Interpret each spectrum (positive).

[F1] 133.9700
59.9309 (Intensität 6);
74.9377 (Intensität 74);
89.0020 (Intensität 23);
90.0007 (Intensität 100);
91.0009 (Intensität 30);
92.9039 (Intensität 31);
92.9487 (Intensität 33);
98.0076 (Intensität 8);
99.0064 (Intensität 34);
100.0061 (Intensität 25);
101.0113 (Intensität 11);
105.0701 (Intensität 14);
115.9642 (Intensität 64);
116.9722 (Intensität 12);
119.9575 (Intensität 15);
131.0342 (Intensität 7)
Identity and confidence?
Not annotated. Elutes at 364 s.

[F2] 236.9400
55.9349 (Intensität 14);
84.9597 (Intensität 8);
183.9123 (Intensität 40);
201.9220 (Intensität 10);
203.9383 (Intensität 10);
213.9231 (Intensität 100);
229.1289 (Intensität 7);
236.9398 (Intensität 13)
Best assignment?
Reads as inorganic or metal-containing ion. Elutes at 169 s.

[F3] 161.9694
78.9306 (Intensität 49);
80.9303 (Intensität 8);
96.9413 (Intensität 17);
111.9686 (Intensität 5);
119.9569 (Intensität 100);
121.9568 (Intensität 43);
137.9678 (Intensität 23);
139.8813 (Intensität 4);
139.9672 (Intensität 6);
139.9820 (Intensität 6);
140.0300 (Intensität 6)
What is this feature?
Reads as inorganic or metal-containing ion. Elutes at 364 s.

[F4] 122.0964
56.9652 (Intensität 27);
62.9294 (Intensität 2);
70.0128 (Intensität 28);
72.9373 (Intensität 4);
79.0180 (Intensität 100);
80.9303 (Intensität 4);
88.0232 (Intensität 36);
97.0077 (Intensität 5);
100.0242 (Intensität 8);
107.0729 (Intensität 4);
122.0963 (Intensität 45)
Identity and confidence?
Best ion formula, uncertain: C8H12N+. This ion alone may not settle the call. Much of the strong signal is not assigned to this ion. Elutes at 301 s.

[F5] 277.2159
51.9547 (Intensität 4);
55.0546 (Intensität 6) [C4H7+];
67.0545 (Intensität 20) [C5H7+];
69.0700 (Intensität 6) [C5H9+];
72.0532 (Intensität 5);
79.0544 (Intensität 12) [C6H7+];
81.0699 (Intensität 22) [C6H9+];
91.0541 (Intensität 7) [C7H7+];
93.0698 (Intensität 38) [C7H9+];
95.0489 (Intensität 7) [C6H7O+];
95.0853 (Intensität 26) [C7H11+];
105.0701 (Intensität 6) [C8H9+];
107.0856 (Intensität 24) [C8H11+];
119.0860 (Intensität 9) [C9H11+];
121.1016 (Intensität 8) [C9H13+];
133.1011 (Intensität 11) [C10H13+];
135.1168 (Intensität 9) [C10H15+];
147.1168 (Intensität 8) [C11H15+];
149.1325 (Intensität 21) [C11H17+];
152.9865 (Intensität 5);
161.1329 (Intensität 9) [C12H17+];
163.1479 (Intensität 6) [C12H19+];
213.9224 (Intensität 8);
222.8186 (Intensität 5);
254.8055 (Intensität 6);
277.2162 (Intensität 100) [precursor]
What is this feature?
Likely the lipid FA 18:3;O (C18H30O3, [M+H-H2O]+). Elutes at 399 s.

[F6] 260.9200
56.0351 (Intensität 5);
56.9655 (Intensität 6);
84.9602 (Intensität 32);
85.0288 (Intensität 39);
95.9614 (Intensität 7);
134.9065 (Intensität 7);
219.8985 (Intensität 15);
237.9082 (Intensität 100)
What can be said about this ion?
Reads as inorganic or metal-containing ion. A better scan would help confirm this. Elutes at 169 s.

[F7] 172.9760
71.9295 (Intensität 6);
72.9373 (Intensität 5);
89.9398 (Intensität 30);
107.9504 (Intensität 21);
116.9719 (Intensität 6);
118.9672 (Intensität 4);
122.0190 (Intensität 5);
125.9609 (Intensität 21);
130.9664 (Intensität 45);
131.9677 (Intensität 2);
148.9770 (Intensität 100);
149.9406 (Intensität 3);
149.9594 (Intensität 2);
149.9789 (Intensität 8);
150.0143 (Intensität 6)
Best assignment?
Reads as inorganic or metal-containing ion. Elutes at 372 s.

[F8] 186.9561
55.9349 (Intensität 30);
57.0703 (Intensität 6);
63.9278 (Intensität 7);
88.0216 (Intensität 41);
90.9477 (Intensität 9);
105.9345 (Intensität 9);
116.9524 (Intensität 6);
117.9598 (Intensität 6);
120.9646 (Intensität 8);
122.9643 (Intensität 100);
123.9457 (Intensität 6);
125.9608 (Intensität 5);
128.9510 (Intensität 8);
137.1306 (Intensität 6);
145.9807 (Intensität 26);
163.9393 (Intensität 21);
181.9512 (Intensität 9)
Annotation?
Reads as inorganic or metal-containing ion. Elutes at 303 s.

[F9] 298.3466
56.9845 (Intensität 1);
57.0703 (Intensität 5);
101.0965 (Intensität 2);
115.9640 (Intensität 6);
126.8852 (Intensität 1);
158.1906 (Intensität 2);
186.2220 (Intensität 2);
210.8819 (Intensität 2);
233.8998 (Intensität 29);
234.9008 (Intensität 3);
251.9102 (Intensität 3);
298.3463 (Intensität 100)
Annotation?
Composition C20H44N+; not identified further. A better scan would help confirm this. Elutes at 395 s.

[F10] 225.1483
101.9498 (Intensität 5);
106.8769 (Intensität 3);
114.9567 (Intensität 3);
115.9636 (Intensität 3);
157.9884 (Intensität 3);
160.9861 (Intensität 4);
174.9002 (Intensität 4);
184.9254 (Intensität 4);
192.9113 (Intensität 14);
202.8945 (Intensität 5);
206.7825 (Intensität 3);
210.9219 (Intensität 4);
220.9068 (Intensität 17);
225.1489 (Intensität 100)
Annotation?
Reads as inorganic or metal-containing ion. Elutes at 286 s.

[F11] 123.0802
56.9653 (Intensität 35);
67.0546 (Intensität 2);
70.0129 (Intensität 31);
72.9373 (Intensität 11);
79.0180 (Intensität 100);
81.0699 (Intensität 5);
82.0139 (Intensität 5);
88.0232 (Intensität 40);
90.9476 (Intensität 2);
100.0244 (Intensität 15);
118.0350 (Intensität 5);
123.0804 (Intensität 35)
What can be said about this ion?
C8H11O+; most likely C8H10O as [M+H]+. No structure assigned. Elutes at 300 s.

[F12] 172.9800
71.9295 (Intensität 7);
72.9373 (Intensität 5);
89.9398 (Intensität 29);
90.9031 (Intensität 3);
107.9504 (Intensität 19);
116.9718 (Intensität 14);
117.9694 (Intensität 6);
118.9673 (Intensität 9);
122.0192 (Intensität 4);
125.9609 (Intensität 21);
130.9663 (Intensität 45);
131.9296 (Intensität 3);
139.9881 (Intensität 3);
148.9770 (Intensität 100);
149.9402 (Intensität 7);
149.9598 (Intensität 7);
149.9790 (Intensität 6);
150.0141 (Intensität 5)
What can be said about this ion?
Reads as inorganic or metal-containing ion. Elutes at 413 s.

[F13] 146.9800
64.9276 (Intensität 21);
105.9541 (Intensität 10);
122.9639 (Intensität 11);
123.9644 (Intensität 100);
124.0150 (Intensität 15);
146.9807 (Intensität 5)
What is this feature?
Reads as inorganic or metal-containing ion. Elutes at 420 s.

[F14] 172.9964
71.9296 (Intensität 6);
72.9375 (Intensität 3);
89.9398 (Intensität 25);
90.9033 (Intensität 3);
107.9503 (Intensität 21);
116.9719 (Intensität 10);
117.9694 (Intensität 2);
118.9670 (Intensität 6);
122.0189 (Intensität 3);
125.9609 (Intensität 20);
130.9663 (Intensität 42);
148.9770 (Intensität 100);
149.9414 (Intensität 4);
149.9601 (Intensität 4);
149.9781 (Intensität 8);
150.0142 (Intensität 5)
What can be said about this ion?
Reads as inorganic or metal-containing ion. Elutes at 392 s.

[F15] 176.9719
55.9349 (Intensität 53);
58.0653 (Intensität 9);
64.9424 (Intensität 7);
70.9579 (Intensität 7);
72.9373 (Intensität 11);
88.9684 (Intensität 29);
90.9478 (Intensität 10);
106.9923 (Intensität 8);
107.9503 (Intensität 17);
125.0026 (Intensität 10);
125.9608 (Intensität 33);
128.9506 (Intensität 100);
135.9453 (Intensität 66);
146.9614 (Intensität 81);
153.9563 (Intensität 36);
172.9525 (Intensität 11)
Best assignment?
Reads as inorganic or metal-containing ion. Elutes at 94 s.

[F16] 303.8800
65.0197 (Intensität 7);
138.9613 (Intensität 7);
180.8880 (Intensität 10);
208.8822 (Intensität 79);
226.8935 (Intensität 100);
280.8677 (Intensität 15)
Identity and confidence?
Reads as inorganic or metal-containing ion. Elutes at 205 s.

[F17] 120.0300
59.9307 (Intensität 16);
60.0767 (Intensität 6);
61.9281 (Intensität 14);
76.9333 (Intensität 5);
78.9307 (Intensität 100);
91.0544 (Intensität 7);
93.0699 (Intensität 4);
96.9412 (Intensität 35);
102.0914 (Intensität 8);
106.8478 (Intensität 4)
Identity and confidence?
Reads as inorganic or metal-containing ion. Elutes at 426 s.

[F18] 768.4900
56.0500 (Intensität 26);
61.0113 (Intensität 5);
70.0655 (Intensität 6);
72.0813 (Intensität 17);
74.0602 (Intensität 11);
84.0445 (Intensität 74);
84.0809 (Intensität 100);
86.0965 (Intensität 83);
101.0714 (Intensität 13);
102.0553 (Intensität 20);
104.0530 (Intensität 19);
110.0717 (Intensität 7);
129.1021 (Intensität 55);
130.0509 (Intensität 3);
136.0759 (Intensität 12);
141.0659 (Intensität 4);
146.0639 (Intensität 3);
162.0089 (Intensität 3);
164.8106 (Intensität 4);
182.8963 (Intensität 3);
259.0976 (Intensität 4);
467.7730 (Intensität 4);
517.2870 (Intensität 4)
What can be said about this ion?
Unassigned. Elutes at 269 s.

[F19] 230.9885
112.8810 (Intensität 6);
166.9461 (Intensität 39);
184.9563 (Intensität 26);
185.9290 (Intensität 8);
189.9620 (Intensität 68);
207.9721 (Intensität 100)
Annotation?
Reads as inorganic or metal-containing ion. Elutes at 210 s.

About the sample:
Species: Mus musculus
MS platform: Q Exactive
Preparation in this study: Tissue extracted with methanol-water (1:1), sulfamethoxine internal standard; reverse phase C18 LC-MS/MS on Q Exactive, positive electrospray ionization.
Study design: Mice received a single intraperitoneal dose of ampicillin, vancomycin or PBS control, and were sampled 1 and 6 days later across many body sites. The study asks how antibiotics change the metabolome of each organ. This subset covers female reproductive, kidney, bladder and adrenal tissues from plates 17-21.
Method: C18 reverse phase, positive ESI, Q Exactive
Extract: methanol-water (1:1)
Sex: female
Study: ABX 3D Mouse Plates 17-21
Keywords: Antibiotics, mouse models
